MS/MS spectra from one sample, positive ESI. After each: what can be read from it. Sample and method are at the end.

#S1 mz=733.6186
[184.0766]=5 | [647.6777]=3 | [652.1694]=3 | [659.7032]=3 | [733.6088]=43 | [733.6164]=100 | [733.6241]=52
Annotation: Likely formula C41H85N2O6P ([M+H]+, ion C41H86N2O6P+). RT = 693 s

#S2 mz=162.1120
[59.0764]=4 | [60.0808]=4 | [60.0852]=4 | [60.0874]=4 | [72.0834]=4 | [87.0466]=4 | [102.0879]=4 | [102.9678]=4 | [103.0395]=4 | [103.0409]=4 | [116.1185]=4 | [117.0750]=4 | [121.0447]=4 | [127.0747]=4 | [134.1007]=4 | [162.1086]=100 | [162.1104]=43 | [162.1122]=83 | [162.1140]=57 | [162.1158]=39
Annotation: Best ion formula, uncertain: C7H16NO3+. RT = 39 s

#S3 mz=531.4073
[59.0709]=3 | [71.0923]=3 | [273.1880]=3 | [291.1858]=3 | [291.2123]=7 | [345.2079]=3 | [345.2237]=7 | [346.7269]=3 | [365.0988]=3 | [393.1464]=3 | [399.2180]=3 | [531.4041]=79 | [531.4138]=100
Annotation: Best ion formula, uncertain: C30H59O5S+. This scan alone may not settle the call. RT = 438 s

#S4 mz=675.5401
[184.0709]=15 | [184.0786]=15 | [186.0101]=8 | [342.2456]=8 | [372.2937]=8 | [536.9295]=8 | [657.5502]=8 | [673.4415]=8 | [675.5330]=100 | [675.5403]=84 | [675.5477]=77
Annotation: Best ion formula, uncertain: C37H76N2O6P+. RT = 435 s

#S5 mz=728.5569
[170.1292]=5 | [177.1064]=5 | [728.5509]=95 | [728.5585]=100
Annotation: Best ion formula, uncertain: C41H79NO7P+. Likely class: Glycerophospholipids. This scan alone may not settle the call. Estimated probability 0.86. RT = 743 s

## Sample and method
Sample origin: Homo sapiens
Preparation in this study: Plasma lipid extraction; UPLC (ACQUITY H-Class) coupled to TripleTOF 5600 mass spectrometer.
Material: plasma
Clinical group: cervical intraepithelial neoplasia grade 1
Study: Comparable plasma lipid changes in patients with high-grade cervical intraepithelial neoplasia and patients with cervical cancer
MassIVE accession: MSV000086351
